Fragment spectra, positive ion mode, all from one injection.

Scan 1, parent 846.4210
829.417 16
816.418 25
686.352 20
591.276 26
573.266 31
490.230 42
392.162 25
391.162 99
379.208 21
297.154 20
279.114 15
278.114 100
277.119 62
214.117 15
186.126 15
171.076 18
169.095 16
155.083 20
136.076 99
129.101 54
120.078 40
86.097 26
By mass alone: 136.076 C8H10NO+, 86.097 C5H12N+. No confident formula. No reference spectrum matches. Retention time: 276 s.

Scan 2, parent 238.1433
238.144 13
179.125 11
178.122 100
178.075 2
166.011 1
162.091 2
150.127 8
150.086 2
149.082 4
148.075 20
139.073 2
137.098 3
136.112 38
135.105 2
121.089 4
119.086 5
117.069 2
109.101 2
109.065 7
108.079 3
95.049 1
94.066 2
Ion C13H20NO3+, likely [M+H]+ of C13H19NO3; structure open. Retention time: 325 s.
Annotated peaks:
- 109.065 = C7H9O+ loss of C6H11NO2
- 119.086 = C9H11+ loss of C4H9NO3
- 136.112 = C9H14N+ loss of C4H6O3
- 148.075 = C9H10NO+ loss of C4H10O2
- 178.122 = C11H16NO+ loss of C2H4O2
- 238.144 = C13H20NO3+ precursor

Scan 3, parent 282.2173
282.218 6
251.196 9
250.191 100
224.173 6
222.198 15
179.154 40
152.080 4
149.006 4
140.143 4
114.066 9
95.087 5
Ion C15H28N3O2+, likely [M+H]+ of C15H27N3O2; structure open. Retention time: 316 s.
Annotated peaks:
- 114.066 = C4H8N3O+ loss of C11H20O
- 179.154 = C11H19N2+ loss of C4H9NO2
- 250.191 = C14H24N3O+ loss of CH4O
- 282.218 = C15H28N3O2+ precursor

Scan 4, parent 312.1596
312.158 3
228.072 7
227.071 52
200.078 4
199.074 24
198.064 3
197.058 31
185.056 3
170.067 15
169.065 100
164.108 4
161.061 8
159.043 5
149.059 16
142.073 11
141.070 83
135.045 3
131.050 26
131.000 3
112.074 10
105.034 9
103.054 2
The ion is C19H22NO3+. This scan alone may not settle the call. Retention time: 392 s.
Annotated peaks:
- 105.034 = C7H5O+
- 131.050 = C9H7O+ loss of C10H15NO2
- 141.070 = C11H9+ loss of C8H13NO3
- 161.061 = C10H9O2+ loss of C9H13NO
- 164.108 = C10H14NO+ loss of C9H8O2
- 169.065 = C12H9O+ loss of C7H13NO2
- 227.071 = C14H11O3+ loss of C5H11N
- 312.158 = C19H22NO3+ precursor

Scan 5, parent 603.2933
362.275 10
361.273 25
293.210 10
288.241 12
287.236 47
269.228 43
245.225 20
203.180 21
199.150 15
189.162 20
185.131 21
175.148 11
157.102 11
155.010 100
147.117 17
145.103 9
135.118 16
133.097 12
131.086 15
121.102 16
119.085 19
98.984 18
Best ion formula, uncertain: C29H48O11P+. Retention time: 397 s.
Annotated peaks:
- 98.984 = H4O4P+
- 119.085 = C9H11+
- 121.102 = C9H13+
- 131.086 = C10H11+
- 147.117 = C11H15+
- 155.010 = C3H8O5P+
- 175.148 = C13H19+
- 203.180 = C15H23+
- 287.236 = C20H31O+
- 361.273 = C23H37O3+

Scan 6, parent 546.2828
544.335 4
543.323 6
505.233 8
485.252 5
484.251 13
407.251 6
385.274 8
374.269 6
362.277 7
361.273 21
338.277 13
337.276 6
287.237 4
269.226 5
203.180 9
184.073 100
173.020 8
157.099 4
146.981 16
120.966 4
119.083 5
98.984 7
Ion C26H45NO9P+, likely [M+H]+ of C26H44NO9P; structure open. Retention time: 403 s.
Annotated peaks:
- 98.984 = H4O4P+
- 184.073 = C5H15NO4P+
- 269.226 = C20H29+
- 287.237 = C20H31O+
- 361.273 = C23H37O3+ loss of C3H8NO6P
- 374.269 = C23H36NO3+ loss of C3H9O6P
- 385.274 = C25H37O3+ loss of CH8NO6P

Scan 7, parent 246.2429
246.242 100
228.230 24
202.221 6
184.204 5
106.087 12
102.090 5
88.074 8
The ion is C14H32NO2+. This scan alone may not settle the call. Retention time: 303 s.

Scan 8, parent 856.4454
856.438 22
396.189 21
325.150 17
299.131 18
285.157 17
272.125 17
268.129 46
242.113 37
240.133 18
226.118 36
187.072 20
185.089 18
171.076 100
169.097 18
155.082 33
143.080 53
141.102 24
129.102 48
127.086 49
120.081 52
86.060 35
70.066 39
By mass alone: 171.076 C7H11N2O3+, 155.082 C7H11N2O2+, 120.081 C8H10N+, 86.060 C4H8NO+, 70.066 C4H8N+. No confident formula. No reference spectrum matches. Retention time: 235 s.

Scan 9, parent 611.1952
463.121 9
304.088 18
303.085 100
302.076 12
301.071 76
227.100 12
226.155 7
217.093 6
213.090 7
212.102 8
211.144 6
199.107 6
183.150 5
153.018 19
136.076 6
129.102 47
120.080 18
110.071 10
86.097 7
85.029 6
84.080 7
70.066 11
By mass alone: 136.076 C8H10NO+, 120.080 C8H10N+, 110.071 C5H8N3+, 86.097 C5H12N+, 84.080 C5H10N+, 70.066 C4H8N+. No confident formula. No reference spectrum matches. Retention time: 245 s.

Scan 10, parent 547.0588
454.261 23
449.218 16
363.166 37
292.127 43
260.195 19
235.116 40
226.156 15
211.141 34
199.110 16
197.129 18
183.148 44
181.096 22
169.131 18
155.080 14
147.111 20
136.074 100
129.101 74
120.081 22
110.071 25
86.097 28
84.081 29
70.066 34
By mass alone: 120.081 C8H10N+, 86.097 C5H12N+, 84.081 C5H10N+. No confident formula. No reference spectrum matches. Retention time: 232 s.

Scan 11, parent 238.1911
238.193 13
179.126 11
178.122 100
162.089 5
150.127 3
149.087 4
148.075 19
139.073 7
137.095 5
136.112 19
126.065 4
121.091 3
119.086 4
By mass alone: 136.112 C9H14N+. Ranked ion formulas (unconfirmed): C13H24N3O+ 0.45. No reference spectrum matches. Retention time: 324 s.

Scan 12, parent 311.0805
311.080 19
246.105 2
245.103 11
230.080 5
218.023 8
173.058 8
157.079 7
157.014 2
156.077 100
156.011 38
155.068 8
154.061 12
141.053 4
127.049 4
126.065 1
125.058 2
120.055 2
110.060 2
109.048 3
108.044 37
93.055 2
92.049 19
Likely Sulfadimethoxine, COc1cc(NS(=O)(=O)c2ccc(N)cc2)nc(OC)n1 (C12H14N4O4S, [M+H]+). Retention time: 262 s.
Structure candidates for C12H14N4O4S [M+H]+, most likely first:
- Sulfadimethoxine, COc1cc(NS(=O)(=O)c2ccc(N)cc2)nc(OC)n1 0.79
- sulphamoprine, COc1cc(OC)nc(NS(=O)(=O)c2ccc(N)cc2)n1 0.09
- Sulfadoxine, COc1ncnc(NS(=O)(=O)c2ccc(N)cc2)c1OC 0.05
- none of these 0.07
Annotated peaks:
- 92.049 = C6H6N+ (*c1ccc(N)cc1)
- 108.044 = C6H6NO+
- 154.061 = C6H8N3O2+ (*Nc1cc(OC)nc(OC)n1)
- 156.011 = C6H6NO2S+ (*S(=O)(=O)c1ccc(N)cc1)
- 156.077 = C6H10N3O2+ (*Nc1cc(OC)nc(OC)n1)
- 218.023 = C6H8N3O4S+ (*S(=O)(=O)Nc1cc(OC)nc(OC)n1)
- 245.103 = C12H13N4O2+ loss of H2O2S
- 311.080 = C12H15N4O4S+ precursor

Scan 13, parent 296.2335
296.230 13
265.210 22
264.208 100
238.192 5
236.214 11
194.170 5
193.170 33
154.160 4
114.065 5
Losses from the precursor: CH4O to 264.208. Ranked ion formulas (unconfirmed): C16H30N3O2+ 0.56. The first would be C16H29N3O2 as [M+H]+. Assuming C16H30N3O2+: peaks explained: 264.208 C15H26N3O+, 238.192 C13H24N3O+, 193.170 C12H21N2+. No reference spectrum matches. Retention time: 339 s.

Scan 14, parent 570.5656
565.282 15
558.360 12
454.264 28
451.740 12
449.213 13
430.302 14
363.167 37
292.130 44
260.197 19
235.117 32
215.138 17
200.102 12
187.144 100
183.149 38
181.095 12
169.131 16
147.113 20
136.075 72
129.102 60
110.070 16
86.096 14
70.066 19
By mass alone: 147.113 C6H15N2O2+, 86.096 C5H12N+, 70.066 C4H8N+. No confident formula. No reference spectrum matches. Retention time: 235 s.

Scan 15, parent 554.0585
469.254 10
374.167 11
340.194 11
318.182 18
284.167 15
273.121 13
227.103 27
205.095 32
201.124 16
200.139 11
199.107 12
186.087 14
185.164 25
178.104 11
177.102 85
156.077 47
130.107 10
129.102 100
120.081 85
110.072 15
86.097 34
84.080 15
By mass alone: 156.077 C6H10N3O2+, 129.102 C6H13N2O+, 120.081 C8H10N+, 86.097 C5H12N+, 84.080 C5H10N+. No confident formula. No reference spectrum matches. Retention time: 264 s.

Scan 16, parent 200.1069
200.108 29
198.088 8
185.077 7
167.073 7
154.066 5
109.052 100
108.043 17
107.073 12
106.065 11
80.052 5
[M+H]+ of C13H13NO; a weak lead is 3-(4-methylanilino)phenol, Cc1ccc(Nc2cccc(O)c2)cc1 or something close to it. Class: Benzene and substituted derivatives. Retention time: 336 s.
Annotated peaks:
- 106.065 = C7H8N+ loss of C6H6O
- 107.073 = C7H9N+•
- 109.052 = C6H7NO+•
- 200.108 = C13H14NO+ precursor

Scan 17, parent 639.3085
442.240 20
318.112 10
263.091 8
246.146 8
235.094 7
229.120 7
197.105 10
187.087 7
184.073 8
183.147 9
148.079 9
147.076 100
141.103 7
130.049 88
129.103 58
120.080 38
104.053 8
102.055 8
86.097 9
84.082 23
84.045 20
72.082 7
By mass alone: 130.049 C5H8NO3+, 129.103 C6H13N2O+, 120.080 C8H10N+, 102.055 C4H8NO2+, 86.097 C5H12N+, 84.045 C4H6NO+. No confident formula. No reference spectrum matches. Retention time: 294 s.

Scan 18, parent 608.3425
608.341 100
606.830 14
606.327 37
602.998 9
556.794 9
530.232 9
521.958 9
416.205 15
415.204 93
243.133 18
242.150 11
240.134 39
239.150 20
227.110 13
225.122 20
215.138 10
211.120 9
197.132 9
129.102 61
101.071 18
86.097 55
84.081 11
By mass alone: 101.071 C4H9N2O+, 86.097 C5H12N+, 84.081 C5H10N+. No confident formula. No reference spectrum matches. Retention time: 259 s.

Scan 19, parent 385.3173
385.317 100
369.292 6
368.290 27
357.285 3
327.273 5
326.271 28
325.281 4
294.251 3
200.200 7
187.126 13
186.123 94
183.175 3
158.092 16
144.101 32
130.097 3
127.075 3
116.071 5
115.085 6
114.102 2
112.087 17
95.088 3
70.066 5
Likely Ethyl lauroyl arginate, CCCCCCCCCCCC(=O)NC(CCCN=C(N)N)C(=O)OCC or a close isomer (C20H40N4O3, [M+H]+). Class: Carboxylic acids and derivatives. Retention time: 371 s.
Structure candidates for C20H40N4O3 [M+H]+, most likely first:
- Ethyl lauroyl arginate, CCCCCCCCCCCC(=O)NC(CCCN=C(N)N)C(=O)OCC 0.79
- none of these 0.21
Annotated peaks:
- 112.087 = C5H10N3+
- 116.071 = C5H10NO2+
- 158.092 = C6H12N3O2+
- 186.123 = C8H16N3O2+ loss of C12H25NO
- 200.200 = C12H26NO+ loss of C8H15N3O2
- 368.290 = C20H38N3O3+ loss of NH3
- 385.317 = C20H41N4O3+ precursor

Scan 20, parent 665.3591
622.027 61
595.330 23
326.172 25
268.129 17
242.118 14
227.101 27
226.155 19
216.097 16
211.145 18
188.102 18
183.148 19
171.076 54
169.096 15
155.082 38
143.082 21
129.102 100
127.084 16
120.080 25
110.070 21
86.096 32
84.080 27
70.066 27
By mass alone: 143.082 C6H11N2O2+, 86.096 C5H12N+, 84.080 C5H10N+. No confident formula. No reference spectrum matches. Retention time: 244 s.

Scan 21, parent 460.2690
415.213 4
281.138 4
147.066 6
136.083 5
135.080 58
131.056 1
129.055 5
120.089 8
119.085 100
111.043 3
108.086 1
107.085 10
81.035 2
Best ion formula, uncertain: C26H38NO6+. This scan alone may not settle the call. Retention time: 378 s.
Annotated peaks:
- 107.085 = C8H11+
- 119.085 = C9H11+
- 129.055 = C6H9O3+
- 135.080 = C9H11O+

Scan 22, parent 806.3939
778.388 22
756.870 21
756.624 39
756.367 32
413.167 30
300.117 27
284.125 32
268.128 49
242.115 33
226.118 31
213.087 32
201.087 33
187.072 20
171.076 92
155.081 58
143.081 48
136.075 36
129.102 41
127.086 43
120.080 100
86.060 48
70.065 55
By mass alone: 171.076 C7H11N2O3+, 143.081 C6H11N2O2+, 129.102 C6H13N2O+, 120.080 C8H10N+, 86.060 C4H8NO+, 70.065 C4H8N+. No confident formula. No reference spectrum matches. Retention time: 247 s.

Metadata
Source given for the study: food metagenome
Instrument: maXis
Study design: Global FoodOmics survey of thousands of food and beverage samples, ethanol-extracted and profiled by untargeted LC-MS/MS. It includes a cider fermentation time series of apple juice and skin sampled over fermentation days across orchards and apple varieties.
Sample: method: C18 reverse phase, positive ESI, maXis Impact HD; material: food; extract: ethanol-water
Title: GFOP - Food - Plate1-26;28
